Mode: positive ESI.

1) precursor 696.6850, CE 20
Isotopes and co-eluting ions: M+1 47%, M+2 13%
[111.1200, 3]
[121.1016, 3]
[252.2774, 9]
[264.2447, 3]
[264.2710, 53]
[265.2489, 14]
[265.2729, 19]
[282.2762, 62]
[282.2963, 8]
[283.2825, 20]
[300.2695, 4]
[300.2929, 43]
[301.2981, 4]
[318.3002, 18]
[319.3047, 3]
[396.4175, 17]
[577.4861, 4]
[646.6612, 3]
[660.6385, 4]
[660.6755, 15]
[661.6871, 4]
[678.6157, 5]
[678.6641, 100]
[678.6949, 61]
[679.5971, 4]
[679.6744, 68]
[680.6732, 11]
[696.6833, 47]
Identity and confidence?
Composition C44H90NO4+; not identified further. This scan alone may not settle the call. Much of the strong signal is not assigned to this ion. RT 6.6 min.

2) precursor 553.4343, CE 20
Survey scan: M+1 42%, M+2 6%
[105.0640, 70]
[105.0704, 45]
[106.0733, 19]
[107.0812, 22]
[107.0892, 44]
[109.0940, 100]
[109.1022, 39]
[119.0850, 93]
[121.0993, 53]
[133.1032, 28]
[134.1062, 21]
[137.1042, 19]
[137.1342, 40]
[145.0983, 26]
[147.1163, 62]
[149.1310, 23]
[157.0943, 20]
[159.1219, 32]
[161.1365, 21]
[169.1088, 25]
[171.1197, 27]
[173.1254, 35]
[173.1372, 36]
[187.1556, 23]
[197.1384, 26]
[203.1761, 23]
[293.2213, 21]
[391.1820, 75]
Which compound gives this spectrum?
By mass alone: 147.1163 C11H15+, 119.0850 C9H11+, 107.0812 C3H11N2O2+, 105.0704 C8H9+. RT 6.5 min.

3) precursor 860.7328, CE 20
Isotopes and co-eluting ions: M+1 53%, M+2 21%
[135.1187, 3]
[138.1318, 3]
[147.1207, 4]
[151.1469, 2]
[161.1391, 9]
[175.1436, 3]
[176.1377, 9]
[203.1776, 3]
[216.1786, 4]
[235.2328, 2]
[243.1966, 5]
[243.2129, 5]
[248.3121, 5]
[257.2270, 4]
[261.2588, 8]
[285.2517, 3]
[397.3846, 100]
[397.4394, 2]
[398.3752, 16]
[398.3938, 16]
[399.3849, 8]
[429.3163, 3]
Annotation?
Composition C53H98NO7+; not identified further. RT 6.6 min.

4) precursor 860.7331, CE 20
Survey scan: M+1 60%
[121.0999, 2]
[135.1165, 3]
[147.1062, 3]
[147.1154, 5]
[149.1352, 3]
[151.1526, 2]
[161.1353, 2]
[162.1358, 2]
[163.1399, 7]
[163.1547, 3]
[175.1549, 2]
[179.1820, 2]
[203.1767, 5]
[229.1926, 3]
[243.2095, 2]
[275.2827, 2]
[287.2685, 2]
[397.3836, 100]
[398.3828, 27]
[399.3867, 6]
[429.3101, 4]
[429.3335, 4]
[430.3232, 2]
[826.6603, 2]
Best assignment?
Ion C53H98NO7+, likely [M+NH4]+ of C53H94O7; structure open. Likely class: Steroids and steroid derivatives. Confidence 0.95. RT 6.6 min.
Chance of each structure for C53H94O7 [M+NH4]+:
- 30% CCCCCCCCCCCCCCCCCC(=O)OCC1OC(OC2CCC3(C)C(=CCC4C3CCC3(C)C(C(C)CCC(CC)C(C)C)CCC43)C2)C(O)C(O)C1O
- 3% CCCCCCCCCCCCCCCCCC(=O)OC1C(CO)OC(OC2CCC3(C)C(=CCC4C3CCC3(C)C(C(C)CCC(CC)C(C)C)CCC43)C2)C(O)C1O (in silico)
- 67% not listed

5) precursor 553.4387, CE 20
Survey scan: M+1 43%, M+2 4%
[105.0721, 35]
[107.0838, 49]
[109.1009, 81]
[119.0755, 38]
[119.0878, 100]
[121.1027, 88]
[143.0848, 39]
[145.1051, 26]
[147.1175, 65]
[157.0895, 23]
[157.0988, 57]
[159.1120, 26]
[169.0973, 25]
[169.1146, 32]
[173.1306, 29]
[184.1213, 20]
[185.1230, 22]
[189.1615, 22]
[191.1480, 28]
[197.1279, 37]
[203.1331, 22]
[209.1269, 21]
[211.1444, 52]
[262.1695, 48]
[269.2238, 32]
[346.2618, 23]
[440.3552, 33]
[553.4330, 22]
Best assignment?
Ion formula probably C40H57O+. This scan alone may not settle the call. Much of the strong signal is not assigned to this ion. RT 6.5 min.

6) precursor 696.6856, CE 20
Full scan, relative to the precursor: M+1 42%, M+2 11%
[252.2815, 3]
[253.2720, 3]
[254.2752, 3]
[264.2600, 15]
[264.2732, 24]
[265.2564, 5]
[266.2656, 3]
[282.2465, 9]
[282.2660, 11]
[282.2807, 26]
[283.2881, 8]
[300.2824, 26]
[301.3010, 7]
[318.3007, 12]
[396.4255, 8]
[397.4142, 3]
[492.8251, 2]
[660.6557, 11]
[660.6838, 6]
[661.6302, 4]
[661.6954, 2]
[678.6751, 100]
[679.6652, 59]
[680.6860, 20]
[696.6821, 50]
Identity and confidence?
Ion formula probably C44H90NO4+. This scan alone may not settle the call. RT 6.6 min.

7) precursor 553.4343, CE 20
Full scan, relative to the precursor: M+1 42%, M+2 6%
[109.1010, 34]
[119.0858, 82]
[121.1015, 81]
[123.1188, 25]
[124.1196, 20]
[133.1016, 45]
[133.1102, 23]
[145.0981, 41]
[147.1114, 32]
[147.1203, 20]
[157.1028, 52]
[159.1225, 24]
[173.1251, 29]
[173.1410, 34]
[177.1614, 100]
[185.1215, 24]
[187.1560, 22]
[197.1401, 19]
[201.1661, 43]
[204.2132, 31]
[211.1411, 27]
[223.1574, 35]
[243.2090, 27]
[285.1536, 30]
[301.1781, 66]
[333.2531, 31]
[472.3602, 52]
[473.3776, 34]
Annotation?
By mass alone: 133.1016 C10H13+, 119.0858 C9H11+, 109.1010 C8H13+. RT 6.5 min.

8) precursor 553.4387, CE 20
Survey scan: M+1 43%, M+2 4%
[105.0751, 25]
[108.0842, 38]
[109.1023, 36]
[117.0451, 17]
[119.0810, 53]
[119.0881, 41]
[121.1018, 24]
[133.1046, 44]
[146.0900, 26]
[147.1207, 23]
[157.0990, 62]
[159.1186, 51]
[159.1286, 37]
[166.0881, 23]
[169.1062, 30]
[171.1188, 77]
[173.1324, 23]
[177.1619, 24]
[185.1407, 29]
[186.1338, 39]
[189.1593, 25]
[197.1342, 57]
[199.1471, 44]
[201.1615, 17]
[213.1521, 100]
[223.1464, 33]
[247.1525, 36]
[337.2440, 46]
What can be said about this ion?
Ion formula probably C40H57O+. This scan alone may not settle the call. Much of the strong signal is not assigned to this ion. RT 6.5 min.

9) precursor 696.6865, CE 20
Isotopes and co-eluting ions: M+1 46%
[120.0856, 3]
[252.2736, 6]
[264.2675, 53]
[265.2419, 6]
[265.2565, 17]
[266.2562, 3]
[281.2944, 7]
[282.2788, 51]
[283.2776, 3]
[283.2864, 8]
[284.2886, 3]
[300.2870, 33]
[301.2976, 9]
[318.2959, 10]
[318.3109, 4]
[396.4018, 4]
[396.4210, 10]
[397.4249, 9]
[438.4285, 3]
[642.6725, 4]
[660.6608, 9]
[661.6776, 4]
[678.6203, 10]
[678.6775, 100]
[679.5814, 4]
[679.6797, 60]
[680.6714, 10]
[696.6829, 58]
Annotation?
Ion formula probably C44H90NO4+. This scan alone may not settle the call. RT 6.6 min.

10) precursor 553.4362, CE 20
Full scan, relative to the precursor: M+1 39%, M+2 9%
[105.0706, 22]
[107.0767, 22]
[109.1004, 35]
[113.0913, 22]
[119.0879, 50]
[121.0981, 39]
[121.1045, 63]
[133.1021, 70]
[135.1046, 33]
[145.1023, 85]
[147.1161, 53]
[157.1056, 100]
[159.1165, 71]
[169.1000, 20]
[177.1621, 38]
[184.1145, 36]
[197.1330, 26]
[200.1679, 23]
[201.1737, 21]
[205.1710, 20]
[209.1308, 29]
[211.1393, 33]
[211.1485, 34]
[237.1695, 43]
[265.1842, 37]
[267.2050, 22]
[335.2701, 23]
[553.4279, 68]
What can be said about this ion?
By mass alone: 159.1165 C12H15+. RT 6.5 min.

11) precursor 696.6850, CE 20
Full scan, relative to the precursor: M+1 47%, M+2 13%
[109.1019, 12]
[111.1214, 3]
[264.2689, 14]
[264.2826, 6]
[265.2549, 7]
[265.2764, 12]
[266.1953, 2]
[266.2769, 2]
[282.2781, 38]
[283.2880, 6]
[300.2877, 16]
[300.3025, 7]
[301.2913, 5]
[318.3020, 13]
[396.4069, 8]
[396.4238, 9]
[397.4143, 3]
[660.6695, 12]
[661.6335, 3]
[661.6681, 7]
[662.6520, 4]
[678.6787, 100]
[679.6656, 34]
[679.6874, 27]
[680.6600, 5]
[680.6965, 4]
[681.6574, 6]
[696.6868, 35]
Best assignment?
Composition C44H90NO4+; not identified further. This scan alone may not settle the call. RT 6.6 min.

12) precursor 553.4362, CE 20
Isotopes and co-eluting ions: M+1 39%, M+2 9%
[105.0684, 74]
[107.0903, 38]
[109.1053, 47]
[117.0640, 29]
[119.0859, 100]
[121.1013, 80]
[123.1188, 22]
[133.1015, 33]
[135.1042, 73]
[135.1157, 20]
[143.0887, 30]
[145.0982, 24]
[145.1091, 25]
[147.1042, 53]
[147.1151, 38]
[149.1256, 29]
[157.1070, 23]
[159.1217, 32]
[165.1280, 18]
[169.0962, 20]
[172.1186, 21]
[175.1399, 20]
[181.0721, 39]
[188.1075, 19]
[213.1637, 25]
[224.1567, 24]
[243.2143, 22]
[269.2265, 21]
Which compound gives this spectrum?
By mass alone: 165.1280 C11H17O+, 133.1015 C10H13+, 119.0859 C9H11+. RT 6.5 min.

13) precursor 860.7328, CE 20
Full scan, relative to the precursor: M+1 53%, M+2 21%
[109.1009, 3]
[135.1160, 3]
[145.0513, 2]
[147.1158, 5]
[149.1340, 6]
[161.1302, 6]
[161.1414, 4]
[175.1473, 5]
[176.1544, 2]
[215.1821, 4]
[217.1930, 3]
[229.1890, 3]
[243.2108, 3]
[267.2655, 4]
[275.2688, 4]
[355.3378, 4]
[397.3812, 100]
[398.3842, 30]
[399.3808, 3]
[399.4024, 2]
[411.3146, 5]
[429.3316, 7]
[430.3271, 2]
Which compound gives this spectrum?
Composition C53H98NO7+; not identified further. RT 6.6 min.

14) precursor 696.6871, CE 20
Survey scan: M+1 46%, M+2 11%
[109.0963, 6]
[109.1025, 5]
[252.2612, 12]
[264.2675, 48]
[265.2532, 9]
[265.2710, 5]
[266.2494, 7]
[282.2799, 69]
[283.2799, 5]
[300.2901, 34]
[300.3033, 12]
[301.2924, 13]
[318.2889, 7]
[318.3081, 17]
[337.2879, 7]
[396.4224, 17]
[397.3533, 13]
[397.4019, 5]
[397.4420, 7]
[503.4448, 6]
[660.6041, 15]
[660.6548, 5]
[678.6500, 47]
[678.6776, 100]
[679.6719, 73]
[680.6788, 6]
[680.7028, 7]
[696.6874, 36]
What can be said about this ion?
A weak lead: Cer 44:0;O3, C44H89NO4, [M+H]+. Confidence 0.55. RT 6.6 min.

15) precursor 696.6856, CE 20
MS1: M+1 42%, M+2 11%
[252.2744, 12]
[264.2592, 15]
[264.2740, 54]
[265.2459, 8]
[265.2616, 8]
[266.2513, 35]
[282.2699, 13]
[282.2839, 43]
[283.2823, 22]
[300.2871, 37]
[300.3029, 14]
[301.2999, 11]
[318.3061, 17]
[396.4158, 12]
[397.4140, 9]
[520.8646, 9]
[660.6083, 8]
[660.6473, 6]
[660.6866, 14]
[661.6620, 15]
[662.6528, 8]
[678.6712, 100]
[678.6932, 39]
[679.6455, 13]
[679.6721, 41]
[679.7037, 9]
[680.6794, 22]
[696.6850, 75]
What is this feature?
Composition C44H90NO4+; not identified further. Much of the strong signal is not assigned to this ion. RT 6.6 min.

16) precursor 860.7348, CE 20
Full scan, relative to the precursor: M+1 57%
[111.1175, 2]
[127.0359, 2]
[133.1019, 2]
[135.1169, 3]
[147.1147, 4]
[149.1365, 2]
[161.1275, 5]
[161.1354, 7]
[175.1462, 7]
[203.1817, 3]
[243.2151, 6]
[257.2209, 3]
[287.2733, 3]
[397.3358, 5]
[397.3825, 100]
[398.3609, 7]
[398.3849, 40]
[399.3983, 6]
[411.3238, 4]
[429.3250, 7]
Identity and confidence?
Ion C53H98NO7+, likely [M+NH4]+ of C53H94O7; structure open. Confidence 0.95. RT 6.6 min.
Chance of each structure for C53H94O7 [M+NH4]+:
- 30% CCCCCCCCCCCCCCCCCC(=O)OCC1OC(OC2CCC3(C)C(=CCC4C3CCC3(C)C(C(C)CCC(CC)C(C)C)CCC43)C2)C(O)C(O)C1O
- 3% CCCCCCCCCCCCCCCCCC(=O)OC1C(CO)OC(OC2CCC3(C)C(=CCC4C3CCC3(C)C(C(C)CCC(CC)C(C)C)CCC43)C2)C(O)C1O (in silico)
- 67% not listed

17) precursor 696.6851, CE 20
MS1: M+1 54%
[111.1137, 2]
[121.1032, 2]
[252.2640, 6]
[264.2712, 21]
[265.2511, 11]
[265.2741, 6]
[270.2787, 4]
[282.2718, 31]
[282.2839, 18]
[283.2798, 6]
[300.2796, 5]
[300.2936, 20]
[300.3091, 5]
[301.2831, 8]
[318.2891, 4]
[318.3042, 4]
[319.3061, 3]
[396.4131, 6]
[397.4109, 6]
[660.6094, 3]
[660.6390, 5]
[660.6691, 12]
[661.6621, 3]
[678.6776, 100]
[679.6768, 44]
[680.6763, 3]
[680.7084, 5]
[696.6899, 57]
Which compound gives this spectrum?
Ion formula probably C44H90NO4+. This scan alone may not settle the call. RT 6.6 min.

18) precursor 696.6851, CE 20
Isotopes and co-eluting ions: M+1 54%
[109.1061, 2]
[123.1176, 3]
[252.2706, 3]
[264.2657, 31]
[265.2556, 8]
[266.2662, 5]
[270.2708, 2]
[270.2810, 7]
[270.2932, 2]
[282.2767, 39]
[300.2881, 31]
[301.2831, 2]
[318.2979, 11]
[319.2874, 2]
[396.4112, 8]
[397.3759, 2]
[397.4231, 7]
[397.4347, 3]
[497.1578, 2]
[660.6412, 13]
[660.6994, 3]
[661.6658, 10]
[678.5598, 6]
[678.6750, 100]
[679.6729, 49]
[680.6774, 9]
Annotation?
Ion formula probably C44H90NO4+. This scan alone may not settle the call. RT 6.6 min.

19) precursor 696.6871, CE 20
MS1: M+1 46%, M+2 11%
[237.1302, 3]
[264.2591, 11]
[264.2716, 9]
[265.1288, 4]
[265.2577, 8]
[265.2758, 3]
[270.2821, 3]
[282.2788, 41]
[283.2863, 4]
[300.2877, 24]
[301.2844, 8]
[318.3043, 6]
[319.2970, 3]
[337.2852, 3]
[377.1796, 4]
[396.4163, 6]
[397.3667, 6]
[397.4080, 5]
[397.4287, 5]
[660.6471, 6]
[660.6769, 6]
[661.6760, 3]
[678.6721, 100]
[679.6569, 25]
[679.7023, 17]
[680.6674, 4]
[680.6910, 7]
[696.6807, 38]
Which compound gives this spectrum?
Composition C44H90NO4+; not identified further. This scan alone may not settle the call. RT 6.6 min.

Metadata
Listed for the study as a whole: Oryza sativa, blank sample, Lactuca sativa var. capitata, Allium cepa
Mass spectrometer: Waters Xevo G2 Q-Tof
Run details: growth med: soil (promix and vermiculite); cultivar: White star; tissue: leaf, stem; organism: Allium fistulosum
Data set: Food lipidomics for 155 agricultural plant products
